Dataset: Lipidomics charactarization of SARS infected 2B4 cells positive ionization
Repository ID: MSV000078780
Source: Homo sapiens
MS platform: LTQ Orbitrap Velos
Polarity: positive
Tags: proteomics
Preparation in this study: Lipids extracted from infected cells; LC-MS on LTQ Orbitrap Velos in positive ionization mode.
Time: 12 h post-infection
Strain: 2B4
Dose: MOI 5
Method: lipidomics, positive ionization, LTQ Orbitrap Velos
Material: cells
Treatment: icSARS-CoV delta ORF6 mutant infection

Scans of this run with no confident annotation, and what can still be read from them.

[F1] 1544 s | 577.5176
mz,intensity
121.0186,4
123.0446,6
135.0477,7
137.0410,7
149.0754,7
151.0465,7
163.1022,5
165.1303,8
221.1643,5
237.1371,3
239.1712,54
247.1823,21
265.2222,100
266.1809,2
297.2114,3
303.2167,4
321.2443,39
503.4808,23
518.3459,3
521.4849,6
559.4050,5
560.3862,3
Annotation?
Composition C37H69O4+; not identified further. This scan alone may not settle the call.

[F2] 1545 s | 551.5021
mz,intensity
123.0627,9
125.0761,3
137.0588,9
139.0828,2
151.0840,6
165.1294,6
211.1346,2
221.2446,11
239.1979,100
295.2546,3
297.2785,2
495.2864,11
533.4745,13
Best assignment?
Composition C35H67O4+; not identified further. This scan alone may not settle the call.

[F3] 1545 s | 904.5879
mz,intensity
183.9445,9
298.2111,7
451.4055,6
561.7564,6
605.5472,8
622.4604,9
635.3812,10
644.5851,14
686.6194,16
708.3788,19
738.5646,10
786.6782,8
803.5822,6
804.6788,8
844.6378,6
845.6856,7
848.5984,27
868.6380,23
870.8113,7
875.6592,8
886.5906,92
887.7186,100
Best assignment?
Tentative composition C47H87NO13P+. This scan alone may not settle the call.

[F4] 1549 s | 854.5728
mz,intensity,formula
184.0969,24,C9H14NO3+
480.3804,9,C25H55NO5P+
526.4000,18,C30H57NO4P+
544.4548,100,C31H62NO6+
577.6019,22,
579.6365,9,
581.3098,6,C27H50O11P+
611.6310,6,C40H83O3+
655.6205,71,C41H83O5+
656.5519,6,
669.6052,28,C41H81O6+
713.5043,6,
767.6168,8,
794.5896,12,
798.1506,6,
818.6814,17,
819.8060,10,
835.5672,6,
836.6108,70,
837.6124,47,
838.4781,8,
846.5129,6,
Which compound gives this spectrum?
Tentative composition C43H85NO13P+.

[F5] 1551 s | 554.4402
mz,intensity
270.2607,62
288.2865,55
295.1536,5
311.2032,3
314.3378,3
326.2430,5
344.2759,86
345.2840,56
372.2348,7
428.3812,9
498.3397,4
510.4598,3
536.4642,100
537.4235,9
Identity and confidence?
Tentative composition C32H60NO6+. This scan alone may not settle the call. Much of the strong signal is not assigned to this ion.

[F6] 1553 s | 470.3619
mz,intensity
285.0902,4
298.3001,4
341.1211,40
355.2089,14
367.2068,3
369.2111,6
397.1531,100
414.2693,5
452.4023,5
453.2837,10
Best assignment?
Composition C30H48NO3+; not identified further. This scan alone may not settle the call. Much of the strong signal is not assigned to this ion.

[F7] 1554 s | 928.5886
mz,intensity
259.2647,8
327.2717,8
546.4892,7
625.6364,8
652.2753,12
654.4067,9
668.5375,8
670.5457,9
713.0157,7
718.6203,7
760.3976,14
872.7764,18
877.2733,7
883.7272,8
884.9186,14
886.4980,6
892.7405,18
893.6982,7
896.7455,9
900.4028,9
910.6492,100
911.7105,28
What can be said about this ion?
Tentative composition C49H87NO13P+. Much of the strong signal is not assigned to this ion.

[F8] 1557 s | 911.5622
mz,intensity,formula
293.1716,4,
311.2140,4,
341.2717,13,
367.2455,13,
651.5530,100,C40H75O6+
652.1917,4,
669.5936,5,
893.6119,2,
Identity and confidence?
Tentatively the lipid PI 40:6 (C49H83O13P, [M+H]+). This scan alone may not settle the call.

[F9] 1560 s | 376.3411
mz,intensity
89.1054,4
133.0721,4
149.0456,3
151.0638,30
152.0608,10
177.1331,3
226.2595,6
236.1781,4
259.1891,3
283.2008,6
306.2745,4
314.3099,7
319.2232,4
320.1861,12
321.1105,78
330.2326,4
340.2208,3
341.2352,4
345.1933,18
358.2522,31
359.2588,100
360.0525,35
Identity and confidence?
Tentative composition C21H46NO4+. This scan alone may not settle the call. Much of the strong signal is not assigned to this ion.

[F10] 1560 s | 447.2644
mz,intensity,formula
95.0491,4,C6H7O+
141.0097,2,
151.1114,8,C10H15O+
159.0202,4,C6H8O3P+
185.0359,9,C8H10O3P+
197.0723,4,
215.0829,7,C10H16O3P+
235.0515,11,C12H12O3P+
241.0984,8,C12H18O3P+
291.1140,65,C16H20O3P+
329.1659,28,
335.1401,13,C18H24O4P+
347.1765,100,C20H28O3P+
385.2285,25,
391.2025,74,C22H32O4P+
403.2386,5,C24H36O3P+
447.2619,4,C26H40O4P+ (precursor)
Best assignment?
Tentative composition C26H40O4P+.

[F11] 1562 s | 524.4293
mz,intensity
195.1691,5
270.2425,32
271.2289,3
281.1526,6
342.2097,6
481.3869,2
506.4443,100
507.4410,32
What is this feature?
Composition C31H58NO5+; not identified further. This scan alone may not settle the call.

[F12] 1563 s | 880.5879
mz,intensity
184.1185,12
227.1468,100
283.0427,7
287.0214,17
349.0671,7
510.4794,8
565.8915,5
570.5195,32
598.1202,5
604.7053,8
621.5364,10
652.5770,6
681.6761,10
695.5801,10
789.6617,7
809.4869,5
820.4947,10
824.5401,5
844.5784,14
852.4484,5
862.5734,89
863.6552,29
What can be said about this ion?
Tentative composition C45H87NO13P+. This scan alone may not settle the call.

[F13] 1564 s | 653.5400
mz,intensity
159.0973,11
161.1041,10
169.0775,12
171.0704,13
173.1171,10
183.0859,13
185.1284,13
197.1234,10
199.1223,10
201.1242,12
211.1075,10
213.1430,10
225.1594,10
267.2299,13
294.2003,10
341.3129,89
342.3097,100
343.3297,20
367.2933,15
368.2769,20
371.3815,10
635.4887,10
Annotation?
Tentative composition C43H71O4+. What was isolated is the M+2 isotope of that ion.

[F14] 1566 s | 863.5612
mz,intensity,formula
184.0113,2,
539.3778,9,C27H55O10+
565.2118,4,
566.3195,3,
581.4367,11,
599.4611,3,
603.5411,33,
604.5201,2,
611.5231,2,
651.5450,18,C40H76O4P+
652.5701,100,
664.7065,2,
667.5757,3,
678.6328,10,
720.4776,3,
803.5643,6,
819.6902,3,
827.6642,5,
834.6384,9,
845.0245,3,
845.6860,41,
846.7197,13,
Annotation?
Tentatively the lipid PI 36:2 (C45H83O13P, [M+H]+).

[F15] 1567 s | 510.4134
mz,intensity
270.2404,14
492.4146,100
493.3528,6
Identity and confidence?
Tentative composition C30H56NO5+. This scan alone may not settle the call. Much of the strong signal is not assigned to this ion.

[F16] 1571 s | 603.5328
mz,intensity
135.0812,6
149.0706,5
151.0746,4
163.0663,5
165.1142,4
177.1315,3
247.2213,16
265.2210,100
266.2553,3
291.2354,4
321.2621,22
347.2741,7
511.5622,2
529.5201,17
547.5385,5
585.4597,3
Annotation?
Tentative composition C39H71O4+. This scan alone may not settle the call. Much of the strong signal is not assigned to this ion.

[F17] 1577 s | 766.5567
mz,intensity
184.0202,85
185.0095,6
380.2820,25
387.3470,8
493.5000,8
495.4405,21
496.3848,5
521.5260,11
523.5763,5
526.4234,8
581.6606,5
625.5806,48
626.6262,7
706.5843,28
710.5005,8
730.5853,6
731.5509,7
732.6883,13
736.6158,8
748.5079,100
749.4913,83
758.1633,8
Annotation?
Tentative composition C40H81NO10P+.

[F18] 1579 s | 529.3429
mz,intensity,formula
156.9721,4,
277.9784,4,
361.1566,21,C20H26O4P+
417.2184,100,C24H34O4P+
456.3145,4,
473.2805,34,C28H42O4P+
Best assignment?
Tentative composition C32H50O4P+.

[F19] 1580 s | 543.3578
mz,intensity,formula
105.9495,4,
122.0186,4,
198.8404,4,
200.2330,4,
225.0671,9,C11H14O3P+
281.1294,33,C15H22O3P+
303.0544,4,
347.1760,7,C20H28O3P+
375.1681,6,
431.2339,100,C25H36O4P+
487.2968,93,C29H44O4P+
543.3577,22,C33H52O4P+ (precursor)
What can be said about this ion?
Ion C33H52O4P+, likely [M+H]+ of C33H51O4P; structure open.

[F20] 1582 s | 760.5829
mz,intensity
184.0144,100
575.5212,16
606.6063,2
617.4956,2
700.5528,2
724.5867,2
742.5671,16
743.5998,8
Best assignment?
Composition C42H83NO8P+; not identified further. Likely class: Glycerophospholipids. This scan alone may not settle the call.

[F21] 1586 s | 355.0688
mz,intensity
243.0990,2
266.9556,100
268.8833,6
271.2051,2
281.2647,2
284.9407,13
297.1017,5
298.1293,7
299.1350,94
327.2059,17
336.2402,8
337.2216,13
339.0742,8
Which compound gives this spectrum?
Reads as siloxane background ion. This scan alone may not settle the call.

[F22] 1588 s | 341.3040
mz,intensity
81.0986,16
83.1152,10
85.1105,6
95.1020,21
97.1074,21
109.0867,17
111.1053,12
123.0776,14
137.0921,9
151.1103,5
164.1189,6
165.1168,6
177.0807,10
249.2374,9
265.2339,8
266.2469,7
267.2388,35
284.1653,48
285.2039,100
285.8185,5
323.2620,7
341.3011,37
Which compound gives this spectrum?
Tentative composition C21H41O3+. This scan alone may not settle the call. Much of the strong signal is not assigned to this ion.
